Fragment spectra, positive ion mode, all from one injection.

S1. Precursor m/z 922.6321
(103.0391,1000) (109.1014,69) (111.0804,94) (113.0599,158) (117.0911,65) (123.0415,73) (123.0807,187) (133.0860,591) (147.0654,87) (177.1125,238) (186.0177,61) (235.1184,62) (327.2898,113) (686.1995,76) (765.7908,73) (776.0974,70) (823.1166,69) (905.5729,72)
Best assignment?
By mass alone: 147.0654 C6H11O4+, 133.0860 C6H13O3+, 123.0807 C8H11O+, 117.0911 C6H13O2+, 113.0599 C6H9O2+, 111.0804 C7H11O+, 109.1014 C8H13+, 103.0391 C4H7O3+. Commonly read as 133.0860 (polyethylene glycol unit), though other structures fit. No confident formula. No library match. tR 7.7 min.

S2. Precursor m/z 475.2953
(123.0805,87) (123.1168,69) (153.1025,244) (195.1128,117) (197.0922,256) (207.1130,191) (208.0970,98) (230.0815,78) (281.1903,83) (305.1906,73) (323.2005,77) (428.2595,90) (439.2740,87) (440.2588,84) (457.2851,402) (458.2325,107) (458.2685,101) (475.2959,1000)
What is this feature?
Ion formula probably C30H39N2O3+. (p = 0.81). tR 7.1 min.
Fragment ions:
  475.2959 C30H39N2O3+ (precursor)
  458.2685 C30H36NO3+ (loss of NH3)
  457.2851 C30H37N2O2+ (loss of H2O)
  440.2588 C30H34NO2+ (loss of H2O + NH3)
  439.2740 C30H35N2O+ (loss of 2 H2O)
  428.2595 C29H34NO2+ (loss of CH5NO)
  323.2005 C22H27O2+
  305.1906 C22H25O+
  281.1903 C20H25O+
  230.0815 C13H12NO3+
  208.0970 C11H14NO3+
  207.1130 C11H15N2O2+
  197.0922 C9H13N2O3+
  195.1128 C10H15N2O2+
  153.1025 C8H13N2O+
  123.1168 C9H15+
  123.0805 C8H11O+

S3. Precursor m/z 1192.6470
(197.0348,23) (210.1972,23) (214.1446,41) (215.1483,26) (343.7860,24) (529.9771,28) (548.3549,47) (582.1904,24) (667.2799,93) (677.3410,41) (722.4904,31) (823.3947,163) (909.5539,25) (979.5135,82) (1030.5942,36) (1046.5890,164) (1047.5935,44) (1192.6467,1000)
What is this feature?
Mass differences fit C6H10O4 to 1046.5890, C6H10O5 to 1030.5942. No confident formula. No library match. tR 7.5 min.

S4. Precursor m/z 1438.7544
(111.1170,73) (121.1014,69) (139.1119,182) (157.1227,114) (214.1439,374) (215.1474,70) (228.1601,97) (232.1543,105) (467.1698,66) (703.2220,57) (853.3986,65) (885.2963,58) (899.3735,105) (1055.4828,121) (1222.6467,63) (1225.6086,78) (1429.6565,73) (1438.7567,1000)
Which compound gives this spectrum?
By mass alone: 157.1227 C9H17O2+, 139.1119 C9H15O+, 121.1014 C9H13+, 111.1170 C8H15+. No confident formula. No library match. tR 7.9 min.

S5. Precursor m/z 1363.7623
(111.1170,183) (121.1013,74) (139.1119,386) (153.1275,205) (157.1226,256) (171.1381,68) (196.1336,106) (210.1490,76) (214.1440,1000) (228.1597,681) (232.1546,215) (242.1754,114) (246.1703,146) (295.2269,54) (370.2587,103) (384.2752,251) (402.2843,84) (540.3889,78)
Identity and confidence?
By mass alone: 171.1381 C10H19O2+, 157.1226 C9H17O2+, 153.1275 C10H17O+, 139.1119 C9H15O+, 121.1013 C9H13+, 111.1170 C8H15+. No confident formula. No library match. tR 7.4 min.

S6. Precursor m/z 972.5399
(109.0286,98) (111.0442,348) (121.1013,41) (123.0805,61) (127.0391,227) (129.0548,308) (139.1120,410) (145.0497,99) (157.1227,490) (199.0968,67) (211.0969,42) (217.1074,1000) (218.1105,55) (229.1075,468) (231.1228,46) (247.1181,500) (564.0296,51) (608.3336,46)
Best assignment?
By mass alone: 157.1227 C9H17O2+, 145.0497 C6H9O4+, 139.1120 C9H15O+, 129.0548 C6H9O3+, 127.0391 C6H7O3+, 123.0805 C8H11O+, 111.0442 C6H7O2+, 109.0286 C6H5O2+. No confident formula. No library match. tR 7.2 min.

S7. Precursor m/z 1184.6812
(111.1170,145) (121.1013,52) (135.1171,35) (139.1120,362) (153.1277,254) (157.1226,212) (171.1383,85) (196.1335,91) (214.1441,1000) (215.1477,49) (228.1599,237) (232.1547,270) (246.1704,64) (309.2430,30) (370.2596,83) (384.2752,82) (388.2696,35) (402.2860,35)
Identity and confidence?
By mass alone: 171.1383 C10H19O2+, 157.1226 C9H17O2+, 153.1277 C10H17O+, 139.1120 C9H15O+, 121.1013 C9H13+, 111.1170 C8H15+. No confident formula. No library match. tR 7.6 min.

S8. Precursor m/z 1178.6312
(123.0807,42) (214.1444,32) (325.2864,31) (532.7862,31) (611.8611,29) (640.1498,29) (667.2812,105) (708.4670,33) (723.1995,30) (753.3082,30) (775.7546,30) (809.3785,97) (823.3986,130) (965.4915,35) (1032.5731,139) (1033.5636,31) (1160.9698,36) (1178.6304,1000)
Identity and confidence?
Mass differences fit C6H10O4 to 1032.5731. By mass alone: 123.0807 C8H11O+. No confident formula. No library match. tR 7.3 min.

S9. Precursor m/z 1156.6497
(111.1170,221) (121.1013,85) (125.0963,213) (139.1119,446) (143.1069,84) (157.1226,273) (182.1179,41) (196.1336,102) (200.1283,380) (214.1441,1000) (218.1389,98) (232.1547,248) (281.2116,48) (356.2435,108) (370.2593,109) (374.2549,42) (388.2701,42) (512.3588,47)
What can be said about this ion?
By mass alone: 157.1226 C9H17O2+, 143.1069 C8H15O2+, 139.1119 C9H15O+, 125.0963 C8H13O+, 121.1013 C9H13+, 111.1170 C8H15+. No confident formula. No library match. tR 7.3 min.

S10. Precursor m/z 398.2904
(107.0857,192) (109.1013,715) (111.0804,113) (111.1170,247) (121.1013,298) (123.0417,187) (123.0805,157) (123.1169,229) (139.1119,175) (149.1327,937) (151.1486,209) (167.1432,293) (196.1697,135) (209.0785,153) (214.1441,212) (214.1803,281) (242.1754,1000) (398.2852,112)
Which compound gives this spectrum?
C22H40NO5+; most likely C22H39NO5 as [M+H]+. No structure assigned. (p = 0.72). tR 8.0 min.
Fragment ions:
  242.1754 C13H24NO3+
  214.1803 C12H24NO2+
  214.1441 C11H20NO3+
  196.1697 C12H22NO+
  167.1432 C11H19O+
  151.1486 C11H19+
  149.1327 C11H17+
  139.1119 C9H15O+
  123.1169 C9H15+
  123.0805 C8H11O+
  121.1013 C9H13+
  111.1170 C8H15+
  111.0804 C7H11O+
  109.1013 C8H13+
  107.0857 C8H11+

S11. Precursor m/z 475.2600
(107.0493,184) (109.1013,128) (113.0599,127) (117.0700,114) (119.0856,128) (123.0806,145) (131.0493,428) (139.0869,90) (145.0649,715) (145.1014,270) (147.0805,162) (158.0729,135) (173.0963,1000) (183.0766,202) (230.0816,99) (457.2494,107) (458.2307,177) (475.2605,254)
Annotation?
Ion formula probably C29H35N2O4+. (p = 0.75). tR 7.4 min.
Fragment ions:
  475.2605 C29H35N2O4+ (precursor)
  457.2494 C29H33N2O3+ (loss of H2O)
  230.0816 C13H12NO3+
  183.0766 C8H11N2O3+
  173.0963 C12H13O+
  158.0729 C11H10O+•
  147.0805 C10H11O+
  145.1014 C11H13+
  145.0649 C10H9O+
  139.0869 C7H11N2O+
  131.0493 C9H7O+
  123.0806 C8H11O+
  119.0856 C9H11+
  117.0700 C9H9+
  113.0599 C6H9O2+
  109.1013 C8H13+
  107.0493 C7H7O+

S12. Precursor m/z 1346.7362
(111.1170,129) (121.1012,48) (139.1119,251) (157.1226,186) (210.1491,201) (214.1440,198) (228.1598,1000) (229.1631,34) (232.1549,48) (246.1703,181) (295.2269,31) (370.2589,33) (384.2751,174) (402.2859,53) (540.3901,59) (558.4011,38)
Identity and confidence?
By mass alone: 157.1226 C9H17O2+, 139.1119 C9H15O+, 111.1170 C8H15+. No confident formula. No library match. tR 7.3 min.

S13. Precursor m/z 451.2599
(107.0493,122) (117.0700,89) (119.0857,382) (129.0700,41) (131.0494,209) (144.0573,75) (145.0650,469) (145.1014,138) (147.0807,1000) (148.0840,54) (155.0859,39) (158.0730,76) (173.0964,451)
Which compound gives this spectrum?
Ion formula probably C27H35N2O4+. (p = 0.59). tR 7.2 min.
Fragment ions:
  173.0964 C12H13O+
  147.0807 C10H11O+
  145.1014 C11H13+
  145.0650 C10H9O+
  131.0494 C9H7O+
  129.0700 C10H9+
  119.0857 C9H11+
  117.0700 C9H9+
  107.0493 C7H7O+

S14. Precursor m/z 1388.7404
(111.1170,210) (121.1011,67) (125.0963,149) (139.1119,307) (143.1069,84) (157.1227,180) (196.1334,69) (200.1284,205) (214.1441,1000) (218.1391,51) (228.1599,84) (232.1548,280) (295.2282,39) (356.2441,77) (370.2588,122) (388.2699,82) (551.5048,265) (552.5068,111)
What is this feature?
By mass alone: 157.1227 C9H17O2+, 143.1069 C8H15O2+, 139.1119 C9H15O+, 125.0963 C8H13O+, 121.1011 C9H13+, 111.1170 C8H15+. No confident formula. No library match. tR 7.6 min.

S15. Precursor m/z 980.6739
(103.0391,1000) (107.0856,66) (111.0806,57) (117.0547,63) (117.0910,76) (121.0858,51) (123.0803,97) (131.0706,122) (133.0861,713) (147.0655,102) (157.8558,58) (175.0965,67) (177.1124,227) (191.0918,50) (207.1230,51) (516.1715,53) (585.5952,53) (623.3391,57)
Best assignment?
By mass alone: 147.0655 C6H11O4+, 133.0861 C6H13O3+, 131.0706 C6H11O3+, 123.0803 C8H11O+, 121.0858 C5H13O3+, 117.0910 C6H13O2+, 117.0547 C5H9O3+, 111.0806 C7H11O+, 107.0856 C8H11+, 103.0391 C4H7O3+. Commonly read as 133.0861 (polyethylene glycol unit), though other structures fit. No confident formula. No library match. tR 7.9 min.

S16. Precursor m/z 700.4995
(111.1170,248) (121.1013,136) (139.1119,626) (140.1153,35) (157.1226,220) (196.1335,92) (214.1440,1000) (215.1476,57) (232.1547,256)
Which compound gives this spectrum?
Tentative formulas, best first: C38H70NO10+ (score 0.82, explains 87%). Under C38H70NO10+: peaks explained: 232.1547 C11H22NO4+, 214.1440 C11H20NO3+, 196.1335 C11H18NO2+, 157.1226 C9H17O2+, 139.1119 C9H15O+, 121.1013 C9H13+, 111.1170 C8H15+. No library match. tR 7.6 min.

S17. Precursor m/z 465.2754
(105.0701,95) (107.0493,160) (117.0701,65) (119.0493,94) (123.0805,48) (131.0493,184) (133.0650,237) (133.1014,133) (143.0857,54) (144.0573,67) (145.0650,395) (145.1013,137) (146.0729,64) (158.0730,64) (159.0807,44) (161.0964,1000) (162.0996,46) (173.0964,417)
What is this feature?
Ion formula probably C28H37N2O4+. (p = 0.57). tR 7.4 min.
Fragment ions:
  173.0964 C12H13O+
  161.0964 C11H13O+
  159.0807 C11H11O+
  145.1013 C11H13+
  145.0650 C10H9O+
  143.0857 C11H11+
  133.1014 C10H13+
  133.0650 C9H9O+
  131.0493 C9H7O+
  123.0805 C8H11O+
  119.0493 C8H7O+
  117.0701 C9H9+
  107.0493 C7H7O+
  105.0701 C8H9+

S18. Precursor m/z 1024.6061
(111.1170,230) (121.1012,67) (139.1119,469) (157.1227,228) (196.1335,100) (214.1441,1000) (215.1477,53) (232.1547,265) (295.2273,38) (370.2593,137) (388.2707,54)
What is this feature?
By mass alone: 157.1227 C9H17O2+, 139.1119 C9H15O+, 121.1012 C9H13+, 111.1170 C8H15+. No confident formula. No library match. tR 7.8 min.

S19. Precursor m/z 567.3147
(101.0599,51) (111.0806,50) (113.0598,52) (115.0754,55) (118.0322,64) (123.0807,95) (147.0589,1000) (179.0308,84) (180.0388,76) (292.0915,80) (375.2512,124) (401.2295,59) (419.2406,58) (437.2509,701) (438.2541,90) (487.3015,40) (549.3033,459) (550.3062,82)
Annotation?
Mass differences fit H2O to 549.3033. By mass alone: 123.0807 C8H11O+, 115.0754 C6H11O2+, 113.0598 C6H9O2+, 111.0806 C7H11O+, 101.0599 C5H9O2+. No confident formula. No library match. tR 7.2 min.

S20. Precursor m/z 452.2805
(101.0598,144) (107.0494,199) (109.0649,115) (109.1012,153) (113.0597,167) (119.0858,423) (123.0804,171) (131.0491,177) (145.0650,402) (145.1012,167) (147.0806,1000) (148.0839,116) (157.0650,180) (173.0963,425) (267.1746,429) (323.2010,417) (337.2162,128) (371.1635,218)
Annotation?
Tentative formulas, best first: C28H38NO4+ (score 0.66, explains 88%). Under C28H38NO4+: fragments: 337.2162 C23H29O2+, 323.2010 C22H27O2+, 267.1746 C19H23O+, 173.0963 C12H13O+, 157.0650 C11H9O+, 147.0806 C10H11O+, 145.1012 C11H13+, 145.0650 C10H9O+, 131.0491 C9H7O+, 123.0804 C8H11O+, 119.0858 C9H11+, 113.0597 C6H9O2+, 109.1012 C8H13+, 109.0649 C7H9O+, 107.0494 C7H7O+, 101.0598 C5H9O2+. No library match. tR 7.3 min.

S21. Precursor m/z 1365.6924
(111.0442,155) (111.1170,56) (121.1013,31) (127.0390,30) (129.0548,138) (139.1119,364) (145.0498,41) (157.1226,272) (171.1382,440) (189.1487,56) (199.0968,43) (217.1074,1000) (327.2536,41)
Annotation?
By mass alone: 171.1382 C10H19O2+, 157.1226 C9H17O2+, 139.1119 C9H15O+, 129.0548 C6H9O3+, 111.1170 C8H15+, 111.0442 C6H7O2+. No confident formula. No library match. tR 7.3 min.

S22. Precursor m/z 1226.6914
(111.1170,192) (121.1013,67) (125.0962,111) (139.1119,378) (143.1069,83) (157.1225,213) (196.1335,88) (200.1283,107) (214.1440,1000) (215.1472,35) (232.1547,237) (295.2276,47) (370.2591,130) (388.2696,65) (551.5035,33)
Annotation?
By mass alone: 157.1225 C9H17O2+, 143.1069 C8H15O2+, 139.1119 C9H15O+, 125.0962 C8H13O+, 121.1013 C9H13+, 111.1170 C8H15+. No confident formula. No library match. tR 7.9 min.

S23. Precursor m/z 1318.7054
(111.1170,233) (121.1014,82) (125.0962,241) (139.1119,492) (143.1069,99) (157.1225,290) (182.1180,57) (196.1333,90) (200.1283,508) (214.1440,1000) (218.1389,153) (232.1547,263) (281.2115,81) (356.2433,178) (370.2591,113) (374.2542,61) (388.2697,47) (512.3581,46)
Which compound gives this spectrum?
By mass alone: 157.1225 C9H17O2+, 143.1069 C8H15O2+, 139.1119 C9H15O+, 125.0962 C8H13O+, 121.1014 C9H13+, 111.1170 C8H15+. No confident formula. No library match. tR 7.1 min.

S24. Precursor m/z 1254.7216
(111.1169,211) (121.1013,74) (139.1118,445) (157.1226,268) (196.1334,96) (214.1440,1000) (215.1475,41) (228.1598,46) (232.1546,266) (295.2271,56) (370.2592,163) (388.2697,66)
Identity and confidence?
By mass alone: 157.1226 C9H17O2+, 139.1118 C9H15O+, 121.1013 C9H13+, 111.1169 C8H15+. No confident formula. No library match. tR 7.9 min.

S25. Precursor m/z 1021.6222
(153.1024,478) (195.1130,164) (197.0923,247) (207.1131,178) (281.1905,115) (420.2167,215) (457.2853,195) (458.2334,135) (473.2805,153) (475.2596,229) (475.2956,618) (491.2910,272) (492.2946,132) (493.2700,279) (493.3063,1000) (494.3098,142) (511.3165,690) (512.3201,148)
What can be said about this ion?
Ion formula probably C60H85N4O10+. This ion alone may not settle the call. (p = 0.90). tR 7.1 min.
Fragment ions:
  511.3165 C30H43N2O5+
  493.3063 C30H41N2O4+
  493.2700 C29H37N2O5+
  491.2910 C30H39N2O4+
  475.2956 C30H39N2O3+
  475.2596 C29H35N2O4+
  458.2334 C29H32NO4+
  457.2853 C30H37N2O2+
  420.2167 C26H30NO4+
  281.1905 C20H25O+
  207.1131 C11H15N2O2+
  197.0923 C9H13N2O3+
  195.1130 C10H15N2O2+
  153.1024 C8H13N2O+

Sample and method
Species: Lysobacter sp. YR284
Acquired on: Q Exactive
Study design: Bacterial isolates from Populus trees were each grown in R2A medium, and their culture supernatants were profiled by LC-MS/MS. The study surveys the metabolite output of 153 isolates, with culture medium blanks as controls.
Strain: Lysobacter sp. YR284
Extract: methanol-water (1:1)
Medium: R2A
Material: culture supernatant
Method: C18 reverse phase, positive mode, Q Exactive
Study: Populus trees 153 microbial isolates
